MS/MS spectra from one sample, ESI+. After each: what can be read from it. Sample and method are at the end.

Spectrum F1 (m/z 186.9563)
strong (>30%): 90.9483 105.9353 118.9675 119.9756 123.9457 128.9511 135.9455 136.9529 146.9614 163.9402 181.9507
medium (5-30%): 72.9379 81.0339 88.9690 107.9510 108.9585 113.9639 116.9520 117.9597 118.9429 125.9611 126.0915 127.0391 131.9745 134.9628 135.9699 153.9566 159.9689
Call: Likely inorganic or metal-containing ion. RT 421 s.

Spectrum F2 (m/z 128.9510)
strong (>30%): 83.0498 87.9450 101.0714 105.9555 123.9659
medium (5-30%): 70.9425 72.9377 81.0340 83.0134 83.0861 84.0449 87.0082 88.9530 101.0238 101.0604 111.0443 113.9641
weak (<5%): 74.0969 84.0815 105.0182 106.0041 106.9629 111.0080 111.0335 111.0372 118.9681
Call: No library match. No formula scored well. RT 424 s.

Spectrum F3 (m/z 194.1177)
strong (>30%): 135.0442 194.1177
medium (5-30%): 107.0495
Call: Composition C11H16NO2+; not identified further. RT 428 s.
Peak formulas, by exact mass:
107.0495 = C7H7O+ loss of C4H9NO
135.0442 = C8H7O2+ loss of C3H9N
194.1177 = precursor

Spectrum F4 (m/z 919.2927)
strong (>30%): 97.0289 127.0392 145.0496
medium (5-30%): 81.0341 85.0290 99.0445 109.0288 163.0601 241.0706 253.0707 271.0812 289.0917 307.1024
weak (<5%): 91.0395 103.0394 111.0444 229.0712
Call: Best ion formula, uncertain: C36H55O27+. RT 432 s.
Peak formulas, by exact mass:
81.0341 = C5H5O+
85.0290 = C4H5O2+
97.0289 = C5H5O2+
99.0445 = C5H7O2+
109.0288 = C6H5O2+
127.0392 = C6H7O3+
145.0496 = C6H9O4+
163.0601 = C6H11O5+
241.0706 = C11H13O6+
253.0707 = C12H13O6+
271.0812 = C12H15O7+
289.0917 = C12H17O8+
307.1024 = C12H19O9+

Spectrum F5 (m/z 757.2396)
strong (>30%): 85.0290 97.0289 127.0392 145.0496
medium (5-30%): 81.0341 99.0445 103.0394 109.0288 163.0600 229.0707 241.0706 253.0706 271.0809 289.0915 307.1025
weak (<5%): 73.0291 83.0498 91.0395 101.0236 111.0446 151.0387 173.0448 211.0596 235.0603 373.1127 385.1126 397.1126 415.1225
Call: Best ion formula, uncertain: C30H45O22+. RT 433 s.
Peak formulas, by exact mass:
81.0341 = C5H5O+
85.0290 = C4H5O2+
91.0395 = C3H7O3+
97.0289 = C5H5O2+
99.0445 = C5H7O2+
103.0394 = C4H7O3+
109.0288 = C6H5O2+
111.0446 = C6H7O2+
127.0392 = C6H7O3+
145.0496 = C6H9O4+
163.0600 = C6H11O5+
173.0448 = C7H9O5+
229.0707 = C10H13O6+
241.0706 = C11H13O6+
253.0706 = C12H13O6+
307.1025 = C12H19O9+
Candidates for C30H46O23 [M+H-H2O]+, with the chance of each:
OCC1OC(OC2C3COC2C(O)C(OC2C(O)C(CO)OC(OC4C5COC4C(O)C(O)O5)C2O)O3)C(O)C(OC2OC3COC(C3O)C2O)C1O 11%
something else 89%

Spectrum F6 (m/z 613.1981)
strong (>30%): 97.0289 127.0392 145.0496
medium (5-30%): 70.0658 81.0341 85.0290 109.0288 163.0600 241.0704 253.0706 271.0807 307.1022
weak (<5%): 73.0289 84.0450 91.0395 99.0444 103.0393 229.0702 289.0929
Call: Best ion formula, uncertain: C24H37O18+. RT 438 s.
Peak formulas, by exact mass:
81.0341 = C5H5O+
85.0290 = C4H5O2+
91.0395 = C3H7O3+
97.0289 = C5H5O2+
109.0288 = C6H5O2+
127.0392 = C6H7O3+
145.0496 = C6H9O4+
163.0600 = C6H11O5+
241.0704 = C11H13O6+
253.0706 = C12H13O6+

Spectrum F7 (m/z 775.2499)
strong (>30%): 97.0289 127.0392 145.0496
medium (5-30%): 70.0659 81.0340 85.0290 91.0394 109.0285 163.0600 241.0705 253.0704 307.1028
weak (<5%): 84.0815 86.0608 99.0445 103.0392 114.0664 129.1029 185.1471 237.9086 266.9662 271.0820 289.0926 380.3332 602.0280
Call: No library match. No formula scored well. By mass alone: 127.0392 C6H7O3+, 109.0285 C6H5O2+, 97.0289 C5H5O2+, 91.0394 C3H7O3+, 85.0290 C4H5O2+, 81.0340 C5H5O+. RT 440 s.

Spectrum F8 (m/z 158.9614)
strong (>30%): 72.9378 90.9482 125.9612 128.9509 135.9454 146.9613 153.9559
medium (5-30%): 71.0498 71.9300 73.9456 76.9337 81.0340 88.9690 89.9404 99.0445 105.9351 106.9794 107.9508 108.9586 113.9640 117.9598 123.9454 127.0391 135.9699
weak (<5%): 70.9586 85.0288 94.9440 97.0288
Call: Likely inorganic or metal-containing ion. RT 441 s.

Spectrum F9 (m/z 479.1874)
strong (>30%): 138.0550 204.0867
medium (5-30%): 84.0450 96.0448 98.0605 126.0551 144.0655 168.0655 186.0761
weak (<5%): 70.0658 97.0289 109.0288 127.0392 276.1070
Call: [M+H-H2O]+ of C19H32N2O13; probably (NAG)(NAM)-None, CC(=O)NC1C(OC2C(CO)OC(O)C(NC(C)=O)C2OC(C)C(=O)O)OC(CO)C(O)C1O or a near isomer. Class: Organooxygen compounds. RT 442 s.
Peak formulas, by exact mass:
84.0450 = C4H6NO+
96.0448 = C5H6NO+
98.0605 = C5H8NO+
126.0551 = C6H8NO2+
138.0550 = C7H8NO2+
144.0655 = C6H10NO3+
168.0655 = C8H10NO3+
186.0761 = C8H12NO4+
204.0867 = C8H14NO5+
Candidates, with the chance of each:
(NAG)(NAM)-None, CC(=O)NC1C(OC2C(CO)OC(O)C(NC(C)=O)C2OC(C)C(=O)O)OC(CO)C(O)C1O as [M+H-H2O]+ 24%
(NAG)(anNAM)-None, CC(=O)NC1C(OC2C3COC(O3)C(NC(C)=O)C2OC(C)C(=O)O)OC(CO)C(O)C1O as [M+H]+ 7%
beta-MurNAc-(1->4)-GlcpNAc, CC(=O)NC1C(O)OC(CO)C(OC2OC(CO)C(O)C(OC(C)C(=O)O)C2NC(C)=O)C1O as [M+H-H2O]+ 7%
CC(=O)NC1C(OC(=O)C(C)OC2C(O)C(CO)OC(O)C2NC(C)=O)OC(CO)C(O)C1O as [M+H-H2O]+ 3%
something else 59%

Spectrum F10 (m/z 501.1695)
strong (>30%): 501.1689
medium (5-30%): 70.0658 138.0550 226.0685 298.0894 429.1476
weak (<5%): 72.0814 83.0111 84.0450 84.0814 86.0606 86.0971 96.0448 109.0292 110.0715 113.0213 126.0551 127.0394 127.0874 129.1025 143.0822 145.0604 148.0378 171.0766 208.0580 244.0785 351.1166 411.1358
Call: Composition C19H30N2NaO12+; not identified further. RT 444 s.
Peak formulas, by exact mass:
70.0658 = C4H8N+
72.0814 = C4H10N+
83.0111 = C2H4NaO2+
84.0450 = C4H6NO+
84.0814 = C5H10N+
86.0606 = C4H8NO+
86.0971 = C5H12N+
96.0448 = C5H6NO+
113.0213 = C3H6NaO3+
126.0551 = C6H8NO2+
127.0394 = C6H7O3+
127.0874 = C6H11N2O+
129.1025 = C6H13N2O+
138.0550 = C7H8NO2+
143.0822 = C6H11N2O2+
148.0378 = C6H7NNaO2+
171.0766 = C7H11N2O3+
208.0580 = C8H11NNaO4+
226.0685 = C8H13NNaO5+
351.1166 = C14H20N2NaO7+
501.1689 = precursor

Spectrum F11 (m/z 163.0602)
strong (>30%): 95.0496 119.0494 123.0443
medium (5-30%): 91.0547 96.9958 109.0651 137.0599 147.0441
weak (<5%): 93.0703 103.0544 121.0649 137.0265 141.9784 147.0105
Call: Composition C6H11O5+; not identified further. This ion alone may not settle the call. Much of the strong signal is not assigned to this ion. RT 446 s.

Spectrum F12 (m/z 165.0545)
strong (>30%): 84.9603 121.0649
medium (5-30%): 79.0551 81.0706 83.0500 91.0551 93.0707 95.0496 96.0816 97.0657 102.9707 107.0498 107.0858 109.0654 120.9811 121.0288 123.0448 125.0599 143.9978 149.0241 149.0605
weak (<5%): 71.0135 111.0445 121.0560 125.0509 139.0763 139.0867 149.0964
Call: Composition C9H9O3+; not identified further. May be an in-source fragment. Much of the strong signal is not assigned to this ion. RT 448 s.

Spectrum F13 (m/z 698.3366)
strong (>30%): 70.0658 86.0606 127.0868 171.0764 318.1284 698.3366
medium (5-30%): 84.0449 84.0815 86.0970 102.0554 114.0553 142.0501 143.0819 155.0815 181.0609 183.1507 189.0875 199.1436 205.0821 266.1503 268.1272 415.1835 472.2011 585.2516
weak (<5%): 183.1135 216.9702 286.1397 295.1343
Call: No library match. No formula scored well. By mass alone: 171.0764 C7H11N2O3+, 155.0815 C7H11N2O2+, 143.0819 C6H11N2O2+, 142.0501 C6H8NO3+, 127.0868 C6H11N2O+, 114.0553 C5H8NO2+, 102.0554 C4H8NO2+, 86.0970 C5H12N+, 86.0606 C4H8NO+, 84.0815 C5H10N+, 84.0449 C4H6NO+. Commonly read as 86.0970 (leucine or isoleucine immonium), though other structures fit. RT 450 s.

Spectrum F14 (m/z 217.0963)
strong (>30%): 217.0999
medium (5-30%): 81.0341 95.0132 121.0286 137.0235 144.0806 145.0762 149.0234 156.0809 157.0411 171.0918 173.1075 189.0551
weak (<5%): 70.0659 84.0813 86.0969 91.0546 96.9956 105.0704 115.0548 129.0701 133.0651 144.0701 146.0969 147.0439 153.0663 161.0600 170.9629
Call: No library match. No formula scored well. Mass differences fit CO2 to 173.1075, CH2O2 to 171.0918. By mass alone: 173.1075 C11H13N2+, 171.0918 C11H11N2+, 156.0809 C11H10N+, 153.0663 C7H9N2O2+, 146.0969 C10H12N+, 145.0762 C9H9N2+, 129.0701 C10H9+, 115.0548 C9H7+, 105.0704 C8H9+, 95.0132 C5H3O2+, 91.0546 C7H7+, 86.0969 C5H12N+, 84.0813 C5H10N+, 81.0341 C5H5O+. Commonly read as 86.0969 (leucine or isoleucine immonium), though other structures fit. RT 455 s.

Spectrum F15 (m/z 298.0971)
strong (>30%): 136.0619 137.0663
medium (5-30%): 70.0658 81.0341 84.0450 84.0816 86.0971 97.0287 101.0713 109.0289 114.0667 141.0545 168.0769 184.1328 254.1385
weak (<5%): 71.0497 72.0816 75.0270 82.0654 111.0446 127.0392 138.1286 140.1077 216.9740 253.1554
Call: [M+H]+ of C11H15N5O3S; best candidate, uncertain: 5'-methylthioadenosine, CSCC1OC(n2cnc3c(N)ncnc32)C(O)C1O. RT 459 s.
Peak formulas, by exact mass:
70.0658 = C4H8N+
71.0497 = C4H7O+
81.0341 = C5H5O+
84.0450 = C4H6NO+
84.0816 = C5H10N+
86.0971 = C5H12N+
97.0287 = C5H5O2+
101.0713 = C4H9N2O+
109.0289 = C6H5O2+
114.0667 = C4H8N3O+
136.0619 = C5H6N5+
141.0545 = C7H9O3+
168.0769 = C7H10N3O2+
Candidates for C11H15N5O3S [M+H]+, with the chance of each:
5'-methylthioadenosine, CSCC1OC(n2cnc3c(N)ncnc32)C(O)C1O 56%
something else 44%

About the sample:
Organism listed for the study: Streptomyces
MS platform: Q Exactive
Data set: Comparative genomics metabolomics analysis of Streptomyces species
